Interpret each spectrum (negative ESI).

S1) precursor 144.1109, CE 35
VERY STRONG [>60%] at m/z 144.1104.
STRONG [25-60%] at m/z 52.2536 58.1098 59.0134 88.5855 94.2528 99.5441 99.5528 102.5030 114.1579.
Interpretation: Ion formula probably C8H15O2-. What was isolated is the M+1 isotope of that ion. Retention time: 21.4 min.

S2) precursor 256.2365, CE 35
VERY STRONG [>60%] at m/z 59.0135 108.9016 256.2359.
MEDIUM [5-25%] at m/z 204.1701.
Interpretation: The ion is C16H31O2-. What was isolated is the M+1 isotope of that ion. Retention time: 21.4 min.

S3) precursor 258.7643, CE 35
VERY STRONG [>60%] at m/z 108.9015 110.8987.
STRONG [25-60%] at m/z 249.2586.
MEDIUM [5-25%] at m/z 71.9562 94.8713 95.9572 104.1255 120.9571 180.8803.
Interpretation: Likely inorganic or metal-containing ion. Estimated probability 0.65. Retention time: 21.4 min.

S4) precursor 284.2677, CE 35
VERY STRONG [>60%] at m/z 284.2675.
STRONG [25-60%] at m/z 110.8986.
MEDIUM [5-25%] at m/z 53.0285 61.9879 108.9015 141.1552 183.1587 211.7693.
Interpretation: Ion formula probably C18H35O2-. What was isolated is the M+1 isotope of that ion. Retention time: 21.5 min.

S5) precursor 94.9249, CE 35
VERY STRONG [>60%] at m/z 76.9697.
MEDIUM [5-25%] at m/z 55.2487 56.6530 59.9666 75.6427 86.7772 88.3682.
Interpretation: Likely inorganic or metal-containing ion. This scan alone may not settle the call. Estimated probability 0.78. Retention time: 21.5 min.

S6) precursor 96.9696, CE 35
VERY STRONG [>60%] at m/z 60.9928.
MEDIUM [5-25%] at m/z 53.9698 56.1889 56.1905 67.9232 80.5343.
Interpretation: Ion formula probably CH2ClO3-. This scan alone may not settle the call. Estimated probability 0.88. Retention time: 21.5 min.
Assigned peaks: 60.9928 = CHO3- loss of HCl
Candidates, with the chance of each: 20% Carbonic acid, O=C(O)O as [M+Cl]- | 8% chloromethanetriol, OC(O)(O)Cl as [M-H]- | 72% other

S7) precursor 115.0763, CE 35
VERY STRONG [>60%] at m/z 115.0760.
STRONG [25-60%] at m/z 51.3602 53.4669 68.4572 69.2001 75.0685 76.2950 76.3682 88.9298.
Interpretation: Ion formula probably C6H11O2-. This scan alone may not settle the call. Much of the strong signal is not assigned to this ion. Retention time: 21.5 min.

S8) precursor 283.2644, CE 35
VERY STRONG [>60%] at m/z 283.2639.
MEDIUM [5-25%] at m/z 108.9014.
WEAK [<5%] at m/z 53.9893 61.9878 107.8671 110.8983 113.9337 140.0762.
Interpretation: Ion formula probably C18H35O2-. Retention time: 21.5 min.

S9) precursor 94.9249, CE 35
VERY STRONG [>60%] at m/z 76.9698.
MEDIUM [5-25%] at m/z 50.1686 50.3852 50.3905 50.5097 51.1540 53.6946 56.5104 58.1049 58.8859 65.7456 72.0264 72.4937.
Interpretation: Likely inorganic or metal-containing ion. This scan alone may not settle the call. Estimated probability 0.78. Retention time: 21.5 min.

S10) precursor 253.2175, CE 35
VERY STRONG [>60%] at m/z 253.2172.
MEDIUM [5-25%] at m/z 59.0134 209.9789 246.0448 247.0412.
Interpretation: Ion formula probably C16H29O2-. Retention time: 21.6 min.

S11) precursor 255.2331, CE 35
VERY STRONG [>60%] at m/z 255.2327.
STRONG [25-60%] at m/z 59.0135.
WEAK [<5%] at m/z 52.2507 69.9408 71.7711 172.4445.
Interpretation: Likely formula C16H32O2 ([M-H]-, ion C16H31O2-). This scan alone may not settle the call. Estimated probability 0.74. Retention time: 21.6 min.
Assigned peaks: 59.0135 = C2H3O2- | 255.2327 = C16H31O2- precursor
Candidates for C16H32O2 [M-H]-, with the chance of each: 32% Palmitic acid, CCCCCCCCCCCCCCCC(=O)O | 10% Tetradecyl acetate, CCCCCCCCCCCCCCOC(C)=O | 58% other

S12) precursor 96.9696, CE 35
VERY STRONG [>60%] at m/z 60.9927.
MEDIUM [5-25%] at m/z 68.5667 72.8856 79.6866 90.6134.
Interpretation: Ion formula probably CH2ClO3-. This scan alone may not settle the call. Estimated probability 0.88. Retention time: 21.6 min.
Assigned peaks: 60.9927 = CHO3- loss of HCl
Candidates, with the chance of each: 20% Carbonic acid, O=C(O)O as [M+Cl]- | 10% chloromethanetriol, OC(O)(O)Cl as [M-H]- | 70% other

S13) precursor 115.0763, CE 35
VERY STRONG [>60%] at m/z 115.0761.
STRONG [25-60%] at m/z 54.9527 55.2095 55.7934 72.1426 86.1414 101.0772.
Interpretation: Ion formula probably C6H11O2-. This scan alone may not settle the call. Much of the strong signal is not assigned to this ion. Retention time: 21.6 min.

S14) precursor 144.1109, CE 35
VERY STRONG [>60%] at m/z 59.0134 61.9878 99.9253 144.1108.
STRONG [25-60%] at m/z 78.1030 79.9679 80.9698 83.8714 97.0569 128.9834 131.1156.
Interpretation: Ion formula probably C8H15O2-. What was isolated is the M+1 isotope of that ion. Retention time: 21.6 min.

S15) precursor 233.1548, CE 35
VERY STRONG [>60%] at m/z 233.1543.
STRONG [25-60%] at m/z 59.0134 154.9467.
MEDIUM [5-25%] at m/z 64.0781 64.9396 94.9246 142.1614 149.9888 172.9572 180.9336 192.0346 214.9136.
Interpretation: Ion formula probably C15H21O2-. This scan alone may not settle the call. Much of the strong signal is not assigned to this ion. Retention time: 21.6 min.

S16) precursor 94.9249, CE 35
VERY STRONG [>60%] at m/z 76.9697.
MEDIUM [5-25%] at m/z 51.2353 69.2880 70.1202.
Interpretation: Likely inorganic or metal-containing ion. This scan alone may not settle the call. Estimated probability 0.78. Retention time: 21.6 min.

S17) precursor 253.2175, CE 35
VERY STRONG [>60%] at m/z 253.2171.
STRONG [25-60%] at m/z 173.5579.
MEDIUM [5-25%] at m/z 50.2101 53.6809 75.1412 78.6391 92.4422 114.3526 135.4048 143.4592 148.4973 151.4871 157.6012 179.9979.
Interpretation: Ion formula probably C16H29O2-. This scan alone may not settle the call. Much of the strong signal is not assigned to this ion. Retention time: 21.6 min.

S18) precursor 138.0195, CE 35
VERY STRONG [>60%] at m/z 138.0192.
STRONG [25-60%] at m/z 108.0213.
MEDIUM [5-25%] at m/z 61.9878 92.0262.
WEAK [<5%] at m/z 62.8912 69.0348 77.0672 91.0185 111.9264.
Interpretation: The ion is C6H4NO3-. Retention time: 21.7 min.

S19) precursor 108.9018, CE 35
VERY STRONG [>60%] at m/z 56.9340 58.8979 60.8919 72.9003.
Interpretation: Likely inorganic or metal-containing ion. Estimated probability 0.65. Retention time: 21.7 min.

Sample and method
Species: Vibrio cholerae
Mass spectrometer: Thermo Fusion Orbitrap
Run details: method: hilic neg; strain: N16961 background; genotype: wild type; material: bacterial cells; sample source: Bacterial origin
Title: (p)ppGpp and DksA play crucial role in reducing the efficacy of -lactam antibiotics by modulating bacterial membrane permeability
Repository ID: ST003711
